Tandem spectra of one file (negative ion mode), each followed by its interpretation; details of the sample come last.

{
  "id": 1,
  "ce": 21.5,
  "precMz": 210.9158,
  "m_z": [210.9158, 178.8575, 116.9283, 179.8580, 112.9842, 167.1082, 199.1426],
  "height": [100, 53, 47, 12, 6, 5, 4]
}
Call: Reads as inorganic or metal-containing ion. Confidence 0.80. Retention 1481 s.

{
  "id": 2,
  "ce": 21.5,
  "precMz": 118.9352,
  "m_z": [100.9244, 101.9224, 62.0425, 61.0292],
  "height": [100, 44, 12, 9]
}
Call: Reads as inorganic or metal-containing ion. A better scan would help confirm this. Confidence 0.78. The spectrum may be mixed. Retention 1481 s.

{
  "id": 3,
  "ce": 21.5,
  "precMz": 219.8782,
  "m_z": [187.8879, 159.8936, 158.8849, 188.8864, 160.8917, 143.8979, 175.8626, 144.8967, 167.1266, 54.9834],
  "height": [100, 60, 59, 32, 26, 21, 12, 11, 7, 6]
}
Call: Reads as inorganic or metal-containing ion. Confidence 0.80. Retention 1481 s.

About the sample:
Source: Solanum lycopersicum
Mass spectrometer: Thermo Q Exactive Plus Orbitrap
Material: roots
Method: C30 reversed phase, negative mode
Treatment: control (no waterlogging)
Strain: Moneymaker
Extract: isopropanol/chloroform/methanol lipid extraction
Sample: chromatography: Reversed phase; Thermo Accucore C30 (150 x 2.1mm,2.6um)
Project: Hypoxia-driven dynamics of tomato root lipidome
